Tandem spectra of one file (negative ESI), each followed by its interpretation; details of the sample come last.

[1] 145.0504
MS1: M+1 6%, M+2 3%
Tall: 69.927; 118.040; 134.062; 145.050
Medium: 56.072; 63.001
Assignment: Ion formula probably C6H9O4-. Some main peaks are unassigned, so the spectrum may be mixed. Retention time: 0.5 min.

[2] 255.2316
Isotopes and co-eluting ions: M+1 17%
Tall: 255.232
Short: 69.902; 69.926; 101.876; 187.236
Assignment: Ion formula probably C16H31O2-. Retention time: 1.3 min.

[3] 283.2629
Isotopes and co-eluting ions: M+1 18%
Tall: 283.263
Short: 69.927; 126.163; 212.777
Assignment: The ion is C18H35O2-. Retention time: 1.5 min.

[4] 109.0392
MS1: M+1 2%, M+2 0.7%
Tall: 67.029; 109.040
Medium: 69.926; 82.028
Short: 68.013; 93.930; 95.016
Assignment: Mass differences fit HCN to 82.028, C2H2O to 67.029. Retention time: 1.6 min.

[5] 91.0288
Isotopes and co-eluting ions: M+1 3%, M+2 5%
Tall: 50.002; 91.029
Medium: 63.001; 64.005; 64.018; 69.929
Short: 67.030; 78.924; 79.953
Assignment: Mass differences fit HCN to 64.018. Retention time: 2.2 min.

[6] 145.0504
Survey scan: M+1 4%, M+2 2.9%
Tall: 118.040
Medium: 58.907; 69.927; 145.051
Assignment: Ion formula probably C6H9O4-. Some main peaks are unassigned, so the spectrum may be mixed. Retention time: 2.5 min.

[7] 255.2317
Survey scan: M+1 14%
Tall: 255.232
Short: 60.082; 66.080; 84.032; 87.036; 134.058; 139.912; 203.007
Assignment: Ion formula probably C16H31O2-. Retention time: 2.6 min.

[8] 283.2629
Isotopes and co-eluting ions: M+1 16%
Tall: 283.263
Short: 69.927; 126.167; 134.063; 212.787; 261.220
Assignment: The ion is C18H35O2-. Retention time: 2.7 min.

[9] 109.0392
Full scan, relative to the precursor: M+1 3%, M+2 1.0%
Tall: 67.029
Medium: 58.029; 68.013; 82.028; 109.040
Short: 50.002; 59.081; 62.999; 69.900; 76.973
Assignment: Mass differences fit HCN to 82.028, C2H2O to 67.029. Retention time: 2.9 min.

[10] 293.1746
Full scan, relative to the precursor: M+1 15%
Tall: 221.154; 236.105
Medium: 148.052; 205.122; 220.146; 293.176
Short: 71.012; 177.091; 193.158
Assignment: Ion formula probably C17H25O4-. This spectrum alone may not be enough to confirm it. Retention time: 3.0 min.

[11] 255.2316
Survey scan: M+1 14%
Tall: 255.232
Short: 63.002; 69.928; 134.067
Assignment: Ion formula probably C16H31O2-. Retention time: 3.9 min.

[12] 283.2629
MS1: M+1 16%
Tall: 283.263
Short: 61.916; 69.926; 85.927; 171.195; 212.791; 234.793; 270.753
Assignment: Ion formula probably C18H35O2-. Retention time: 4.0 min.

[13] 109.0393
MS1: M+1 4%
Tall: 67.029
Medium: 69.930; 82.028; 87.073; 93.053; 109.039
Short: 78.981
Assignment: Mass differences fit HCN to 82.028, C2H2O to 67.029. Retention time: 4.4 min.

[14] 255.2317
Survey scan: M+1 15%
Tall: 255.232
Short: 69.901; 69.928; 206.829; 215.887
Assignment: Ion formula probably C16H31O2-. Retention time: 5.2 min.

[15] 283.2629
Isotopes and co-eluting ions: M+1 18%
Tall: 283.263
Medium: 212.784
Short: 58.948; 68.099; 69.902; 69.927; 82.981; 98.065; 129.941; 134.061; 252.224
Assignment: Ion formula probably C18H35O2-. Retention time: 5.3 min.

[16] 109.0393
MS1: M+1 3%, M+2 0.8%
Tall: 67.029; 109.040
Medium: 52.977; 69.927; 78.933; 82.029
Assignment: Mass differences fit HCN to 82.029, C2H2O to 67.029, C4H8 to 52.977. Retention time: 5.7 min.

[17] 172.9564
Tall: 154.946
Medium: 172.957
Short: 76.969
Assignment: Likely inorganic or metal-containing ion. A better scan would help confirm this. Retention time: 6.4 min.

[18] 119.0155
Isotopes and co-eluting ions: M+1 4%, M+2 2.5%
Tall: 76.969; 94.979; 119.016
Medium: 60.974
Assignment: Likely inorganic or metal-containing ion. Retention time: 6.5 min.

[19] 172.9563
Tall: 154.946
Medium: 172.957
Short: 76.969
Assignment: Likely inorganic or metal-containing ion. Retention time: 7.6 min.

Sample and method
Mass spectrometer: Thermo Q Exactive Orbitrap
This injection: run type: blank
Data set: Exogenous L-serine supply protects against retinopathy of prematurity in a murine model
Accession: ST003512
